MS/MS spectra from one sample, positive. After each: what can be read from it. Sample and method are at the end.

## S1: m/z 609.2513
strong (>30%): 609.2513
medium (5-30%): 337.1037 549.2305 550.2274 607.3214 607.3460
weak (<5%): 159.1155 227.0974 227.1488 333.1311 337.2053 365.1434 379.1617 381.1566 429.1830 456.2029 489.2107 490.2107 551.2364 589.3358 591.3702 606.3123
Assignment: Tentative composition C28H42NaO13+. A better scan would help confirm this. RT = 223 s

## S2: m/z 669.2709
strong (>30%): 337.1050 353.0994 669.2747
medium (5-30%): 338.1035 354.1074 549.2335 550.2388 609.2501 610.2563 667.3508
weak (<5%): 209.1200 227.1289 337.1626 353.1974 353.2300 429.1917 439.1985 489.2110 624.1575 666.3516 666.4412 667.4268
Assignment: Losses from the precursor: C2H4O2 to 609.2501, C6H12O6 to 489.2110. Formula: undetermined. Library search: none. RT = 223 s

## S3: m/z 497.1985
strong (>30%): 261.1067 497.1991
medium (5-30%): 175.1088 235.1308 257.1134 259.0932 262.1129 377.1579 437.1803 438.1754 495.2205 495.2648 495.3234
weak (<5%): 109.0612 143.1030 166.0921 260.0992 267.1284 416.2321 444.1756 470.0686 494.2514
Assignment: Tentative composition C22H34NaO11+. A better scan would help confirm this. Confidence 0.73. RT = 208 s.
Peak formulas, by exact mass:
109.0612 = C5H10NaO+
175.1088 = C10H16NaO+
261.1067 = C13H18NaO4+
497.1991 = precursor

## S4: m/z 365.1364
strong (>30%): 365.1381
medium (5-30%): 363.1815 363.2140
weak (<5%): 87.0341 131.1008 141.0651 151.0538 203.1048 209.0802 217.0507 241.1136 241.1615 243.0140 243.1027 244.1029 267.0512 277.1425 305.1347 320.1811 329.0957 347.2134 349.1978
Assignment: Composition C20H22NaO5+; not identified further. This ion alone may not settle the call. RT = 211 s

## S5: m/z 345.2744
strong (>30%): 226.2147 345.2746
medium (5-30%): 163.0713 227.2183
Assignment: [M+H]+ of C18H36N2O4; a weak lead is CCCCCCCCCCCC(=O)NCCN(CCO)CC(=O)O or something close to it. Class: Carboxylic acids and derivatives. Confidence 0.70. RT = 217 s.
Peak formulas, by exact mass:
163.0713 = C5H11N2O4+
226.2147 = C14H28NO+
345.2746 = precursor
Possible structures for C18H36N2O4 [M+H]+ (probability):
CCCCCCCCCCCC(=O)NCCN(CCO)CC(=O)O, p=0.70
other, p=0.30

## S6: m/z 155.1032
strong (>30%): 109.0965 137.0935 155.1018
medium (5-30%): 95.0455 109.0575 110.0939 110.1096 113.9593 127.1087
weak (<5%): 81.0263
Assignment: Tentative composition C7H16NaO2+. A better scan would help confirm this. RT = 214 s

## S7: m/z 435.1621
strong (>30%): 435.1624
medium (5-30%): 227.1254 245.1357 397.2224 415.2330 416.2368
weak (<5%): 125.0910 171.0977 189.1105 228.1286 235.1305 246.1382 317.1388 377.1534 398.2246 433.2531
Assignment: Tentative composition C20H28NaO9+. A better scan would help confirm this. Confidence 0.76. RT = 208 s.
Peak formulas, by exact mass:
171.0977 = C7H16NaO3+
189.1105 = C9H17O4+
317.1388 = C18H21O5+
377.1534 = C18H26NaO7+ loss of C2H2O2
435.1624 = precursor

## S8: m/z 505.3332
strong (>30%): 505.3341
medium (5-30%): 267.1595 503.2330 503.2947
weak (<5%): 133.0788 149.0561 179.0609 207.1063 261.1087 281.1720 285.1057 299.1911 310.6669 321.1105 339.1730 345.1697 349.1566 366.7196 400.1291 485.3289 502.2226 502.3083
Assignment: Tentative composition C24H50NaO9+. This ion alone may not settle the call. RT = 214 s

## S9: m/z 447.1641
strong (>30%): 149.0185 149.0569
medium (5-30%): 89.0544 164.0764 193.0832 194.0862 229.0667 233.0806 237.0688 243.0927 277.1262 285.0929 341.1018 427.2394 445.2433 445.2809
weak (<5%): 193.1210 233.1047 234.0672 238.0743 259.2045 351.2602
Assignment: Tentative composition C23H27O9+. A better scan would help confirm this. Much of the strong signal is not assigned to this ion. RT = 220 s

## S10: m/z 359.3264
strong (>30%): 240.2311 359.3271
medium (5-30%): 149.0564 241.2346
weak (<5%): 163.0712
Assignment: [M]+ of C20H43N2O3; a weak lead is CCCCCCCCCCCC(=O)NCCC[N+](C)(C)CC(O)CO or something close to it. Class: Fatty Acyls. A better scan would help confirm this. Confidence 0.69. RT = 218 s.
Peak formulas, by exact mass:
240.2311 = C15H30NO+
359.3271 = precursor
Possible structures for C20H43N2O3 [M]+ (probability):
CCCCCCCCCCCC(=O)NCCC[N+](C)(C)CC(O)CO, p=0.69
other, p=0.31

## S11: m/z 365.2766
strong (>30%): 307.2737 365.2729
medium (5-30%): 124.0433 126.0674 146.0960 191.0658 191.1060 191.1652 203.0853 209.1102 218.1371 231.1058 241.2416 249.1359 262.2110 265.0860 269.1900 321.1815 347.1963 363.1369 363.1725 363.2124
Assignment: Tentative composition C19H38N2NaO3+. A better scan would help confirm this. RT = 220 s

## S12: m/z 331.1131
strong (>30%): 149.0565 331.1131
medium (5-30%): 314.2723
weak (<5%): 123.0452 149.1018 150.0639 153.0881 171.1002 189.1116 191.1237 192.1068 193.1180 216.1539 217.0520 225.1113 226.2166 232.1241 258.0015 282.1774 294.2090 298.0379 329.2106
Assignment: Tentative composition C16H20NaO6+. A better scan would help confirm this. Confidence 0.68. RT = 210 s.
Peak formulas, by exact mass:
123.0452 = C7H7O2+
149.0565 = C7H10NaO2+
153.0881 = C7H14NaO2+
189.1116 = C9H17O4+
225.1113 = C12H17O4+
331.1131 = precursor

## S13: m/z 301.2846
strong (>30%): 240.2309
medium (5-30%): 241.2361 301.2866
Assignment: Likely formula C17H36N2O2 ([M+H]+, ion C17H37N2O2+). A better scan would help confirm this. Confidence 0.90. RT = 226 s.
Peak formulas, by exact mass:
240.2309 = C15H30NO+ loss of C2H7NO
301.2866 = precursor
Possible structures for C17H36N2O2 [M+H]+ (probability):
lauramidopropyl dimethylamine oxide, CCCCCCCCCCCC(=O)NCCC[N+](C)(C)[O-], p=0.45
other, p=0.55

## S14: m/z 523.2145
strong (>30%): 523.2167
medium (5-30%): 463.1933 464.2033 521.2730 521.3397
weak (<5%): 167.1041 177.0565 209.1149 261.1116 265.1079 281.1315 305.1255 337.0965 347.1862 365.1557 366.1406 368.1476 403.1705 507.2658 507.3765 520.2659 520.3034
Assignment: Tentative composition C24H36NaO11+. RT = 215 s

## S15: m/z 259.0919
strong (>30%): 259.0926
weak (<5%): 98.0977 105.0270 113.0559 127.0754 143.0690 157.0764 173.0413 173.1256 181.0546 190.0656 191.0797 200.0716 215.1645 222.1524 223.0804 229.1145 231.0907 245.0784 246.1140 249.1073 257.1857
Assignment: Tentative composition C13H16NaO4+. A better scan would help confirm this. RT = 210 s

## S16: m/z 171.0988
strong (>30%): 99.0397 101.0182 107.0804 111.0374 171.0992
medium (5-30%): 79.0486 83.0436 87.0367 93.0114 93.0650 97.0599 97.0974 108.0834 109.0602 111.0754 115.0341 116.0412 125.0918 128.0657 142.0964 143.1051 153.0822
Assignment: Losses from the precursor: CH2O2 to 125.0918, C2H2O3 to 97.0974. Formula: undetermined. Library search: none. RT = 205 s

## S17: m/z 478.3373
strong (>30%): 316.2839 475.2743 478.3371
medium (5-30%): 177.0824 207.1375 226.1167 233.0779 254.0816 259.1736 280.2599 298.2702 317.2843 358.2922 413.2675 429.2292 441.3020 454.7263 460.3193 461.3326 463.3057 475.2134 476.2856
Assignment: A weak lead: HexCer 18:0;O2, C24H47NO8, [M+H]+. RT = 225 s

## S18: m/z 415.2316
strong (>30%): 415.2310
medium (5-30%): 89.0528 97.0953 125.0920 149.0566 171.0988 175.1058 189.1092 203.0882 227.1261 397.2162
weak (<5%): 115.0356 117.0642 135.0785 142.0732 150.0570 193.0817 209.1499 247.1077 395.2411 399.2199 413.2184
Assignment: Composition C21H35O8+; not identified further. This ion alone may not settle the call. RT = 208 s

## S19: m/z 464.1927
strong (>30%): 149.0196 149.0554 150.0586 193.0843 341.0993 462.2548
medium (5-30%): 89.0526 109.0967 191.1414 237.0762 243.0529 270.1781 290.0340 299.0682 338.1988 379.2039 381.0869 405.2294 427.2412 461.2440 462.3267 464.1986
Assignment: Tentative composition C23H30NO9+. This ion alone may not settle the call. Much of the strong signal is not assigned to this ion. RT = 220 s

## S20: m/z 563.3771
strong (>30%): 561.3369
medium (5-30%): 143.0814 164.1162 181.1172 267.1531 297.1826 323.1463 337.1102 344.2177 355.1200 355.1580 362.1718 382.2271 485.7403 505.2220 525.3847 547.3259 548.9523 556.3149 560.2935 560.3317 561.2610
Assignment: Tentative composition C27H56NaO10+. This ion alone may not settle the call. RT = 225 s

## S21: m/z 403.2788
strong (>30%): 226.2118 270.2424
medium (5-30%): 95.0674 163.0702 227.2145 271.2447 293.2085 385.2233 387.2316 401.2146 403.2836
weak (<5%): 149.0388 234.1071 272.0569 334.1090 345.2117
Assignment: Tentative composition C20H39N2O6+. Confidence 0.58. RT = 213 s.
Peak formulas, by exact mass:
163.0702 = C5H11N2O4+
270.2424 = C16H32NO2+
Possible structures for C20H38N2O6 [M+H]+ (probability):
CCCCCCCCCCCC(=O)N(CCO)CCN(CC(=O)O)CC(=O)O, p=0.38
other, p=0.62

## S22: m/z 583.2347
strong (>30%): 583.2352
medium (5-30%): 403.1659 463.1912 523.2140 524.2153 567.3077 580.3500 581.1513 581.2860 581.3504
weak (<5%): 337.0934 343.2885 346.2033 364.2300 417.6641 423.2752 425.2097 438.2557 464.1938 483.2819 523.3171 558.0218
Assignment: Tentative composition C26H40NaO13+. A better scan would help confirm this. RT = 219 s

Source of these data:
Sample origin: Homo sapiens
Acquired on: maXis
Material: skin
Clinical group: healthy
Project: DrugMetabolism
